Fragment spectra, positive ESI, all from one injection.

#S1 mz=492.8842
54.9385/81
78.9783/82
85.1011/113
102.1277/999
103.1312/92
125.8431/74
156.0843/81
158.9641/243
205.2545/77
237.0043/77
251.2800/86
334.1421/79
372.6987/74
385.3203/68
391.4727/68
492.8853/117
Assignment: No confident formula. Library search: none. The spectrum may be mixed. tR 1750 s. Energy setting: 21.

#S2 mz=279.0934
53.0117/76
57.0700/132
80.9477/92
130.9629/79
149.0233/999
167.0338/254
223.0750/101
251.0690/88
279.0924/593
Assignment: Ion formula probably C18H16OP+. This spectrum alone may not be enough to confirm it. Some main peaks are unassigned, so the spectrum may be mixed. The spectrum may be mixed. tR 1750 s. Energy setting: 21.

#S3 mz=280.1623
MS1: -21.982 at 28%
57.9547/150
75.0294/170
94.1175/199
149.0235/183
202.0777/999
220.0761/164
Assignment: Ion formula C16H23O4+; adduct and structure open. What was isolated is the M+1 isotope of that ion. tR 1747 s. Energy setting: 21.

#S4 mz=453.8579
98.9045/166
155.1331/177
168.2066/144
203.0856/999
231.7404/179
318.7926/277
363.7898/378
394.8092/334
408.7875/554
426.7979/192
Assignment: Reads as inorganic or metal-containing ion. tR 1749 s. Energy setting: 21.

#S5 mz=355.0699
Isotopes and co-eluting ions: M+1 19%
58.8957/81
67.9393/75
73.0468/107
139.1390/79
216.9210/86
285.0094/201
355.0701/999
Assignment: Reads as siloxane background ion. A better scan would help confirm this. tR 1745 s. Energy setting: 21.

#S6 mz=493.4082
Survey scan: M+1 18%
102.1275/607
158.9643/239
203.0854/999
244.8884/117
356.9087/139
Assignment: Ion formula probably C30H54NO4+. What was isolated is the M+1 isotope of that ion. tR 1745 s. Energy setting: 21.

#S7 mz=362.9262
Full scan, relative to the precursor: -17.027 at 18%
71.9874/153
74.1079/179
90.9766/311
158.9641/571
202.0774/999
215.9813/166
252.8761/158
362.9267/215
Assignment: Probably not a sample metabolite as such: salt cluster ion, C5HO6F6Na4+. tR 1748 s. Energy setting: 21.

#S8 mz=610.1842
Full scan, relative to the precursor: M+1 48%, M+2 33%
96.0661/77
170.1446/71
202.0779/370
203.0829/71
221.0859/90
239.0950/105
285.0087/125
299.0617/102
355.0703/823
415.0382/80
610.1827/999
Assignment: Reads as siloxane background ion. tR 1747 s. Energy setting: 21.

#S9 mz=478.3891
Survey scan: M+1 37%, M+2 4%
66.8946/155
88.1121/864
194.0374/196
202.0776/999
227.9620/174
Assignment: Ion formula probably C29H52NO4+. A better scan would help confirm this. tR 1748 s. Energy setting: 21.

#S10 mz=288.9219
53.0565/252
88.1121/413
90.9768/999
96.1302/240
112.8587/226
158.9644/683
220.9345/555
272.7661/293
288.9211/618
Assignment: Reads as inorganic or metal-containing ion. tR 1751 s. Energy setting: 21.

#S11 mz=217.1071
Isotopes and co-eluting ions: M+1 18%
73.0353/53
111.0442/75 "C6H7O2+ (loss of C4H10O3)"
149.9228/52
155.0704/171 "C8H11O3+ (loss of C2H6O2)"
173.0808/178 "C8H13O4+ (loss of C2H4O)"
202.0775/277
217.1077/999 "precursor"
Assignment: Ion formula probably C10H17O5+. This spectrum alone may not be enough to confirm it. tR 1748 s. Energy setting: 21.
Ranked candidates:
  bis(2-hydroxyethyl) hexanedioate, O=C(CCCCC(=O)OCCO)OCCO as [M+H-H2O]+ 0.10
  Lactone G (AA-DEG), O=C1CCCCC(=O)OCCOCCO1 as [M+H]+ 0.10
  6-[2-(2-hydroxyethoxy)ethoxy]-6-oxohexanoic acid, O=C(O)CCCCC(=O)OCCOCCO as [M+H-H2O]+ 0.07
  other 0.73

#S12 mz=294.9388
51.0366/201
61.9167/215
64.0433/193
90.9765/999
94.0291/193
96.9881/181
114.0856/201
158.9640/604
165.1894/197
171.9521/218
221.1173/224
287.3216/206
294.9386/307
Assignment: Probably not a sample metabolite as such: salt cluster ion, C4O4F6Na3+. A better scan would help confirm this. tR 1746 s. Energy setting: 21.

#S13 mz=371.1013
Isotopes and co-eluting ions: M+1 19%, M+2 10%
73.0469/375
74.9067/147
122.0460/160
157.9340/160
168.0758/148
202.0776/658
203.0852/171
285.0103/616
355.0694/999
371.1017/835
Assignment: Reads as siloxane background ion. tR 1747 s. Energy setting: 21.

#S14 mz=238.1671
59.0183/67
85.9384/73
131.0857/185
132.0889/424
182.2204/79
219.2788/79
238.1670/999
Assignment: Ion formula C18H21+; adduct and structure open. What was isolated is the M+1 isotope of that ion. tR 1750 s. Energy setting: 21.

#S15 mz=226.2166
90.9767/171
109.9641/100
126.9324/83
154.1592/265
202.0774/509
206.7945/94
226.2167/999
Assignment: Ion formula probably C14H28NO+. A better scan would help confirm this. The spectrum may be mixed. tR 1747 s. Energy setting: 21.

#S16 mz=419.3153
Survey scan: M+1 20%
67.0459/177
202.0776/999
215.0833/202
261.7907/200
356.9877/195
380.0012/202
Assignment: Ion formula probably C26H43O4+. A better scan would help confirm this. tR 1748 s. Energy setting: 21.

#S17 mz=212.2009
58.0450/46
111.1523/50
140.1433/269 "C9H18N+ (loss of C4H8O)"
212.2009/999 "precursor"
Assignment: Ion C13H26NO+, likely [M+H]+ of C13H25NO; structure open. tR 1745 s. Energy setting: 21.

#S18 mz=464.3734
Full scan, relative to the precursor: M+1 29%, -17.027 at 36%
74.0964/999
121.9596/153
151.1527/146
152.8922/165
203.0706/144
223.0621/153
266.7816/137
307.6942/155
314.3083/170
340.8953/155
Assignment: Ion formula probably C28H50NO4+. tR 1749 s. Energy setting: 21.

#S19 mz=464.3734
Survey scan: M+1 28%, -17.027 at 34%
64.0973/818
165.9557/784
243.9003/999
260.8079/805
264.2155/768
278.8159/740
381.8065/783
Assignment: Ion formula probably C28H50NO4+. Some main peaks are unassigned, so the spectrum may be mixed. tR 1750 s. Energy setting: 21.

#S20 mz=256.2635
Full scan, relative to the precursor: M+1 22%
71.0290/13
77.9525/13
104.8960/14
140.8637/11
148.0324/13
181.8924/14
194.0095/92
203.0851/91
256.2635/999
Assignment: Ion formula probably C16H34NO+. This ion alone may not settle the call. tR 1750 s. Energy setting: 21.

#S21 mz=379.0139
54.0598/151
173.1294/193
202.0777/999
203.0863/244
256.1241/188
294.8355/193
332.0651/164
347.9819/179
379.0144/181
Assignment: Reads as inorganic or metal-containing ion. A better scan would help confirm this. The spectrum may be mixed. tR 1747 s. Energy setting: 21.

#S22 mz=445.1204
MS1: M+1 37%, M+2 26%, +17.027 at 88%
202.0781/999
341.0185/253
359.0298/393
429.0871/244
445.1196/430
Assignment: Reads as siloxane background ion. tR 1748 s. Energy setting: 21.

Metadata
Organism or sample type: Homo sapiens; human cytomegalovirus
Instrument: Thermo Orbitrap Exploris 240
Study design: Human foreskin fibroblasts infected with HCMV were treated with the viral DNA synthesis inhibitor phosphonoacetic acid or water vehicle. The study tests whether late viral gene expression is required for the increase in phosphatidylcholine lipids seen in infection.
Material: cultured primary fibroblast cells
Treatment: HCMV infection with vehicle (water)
Strain: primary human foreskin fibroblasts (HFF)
Time: 72 hours post infection
Method: positive mode, reversed phase C18
Dataset: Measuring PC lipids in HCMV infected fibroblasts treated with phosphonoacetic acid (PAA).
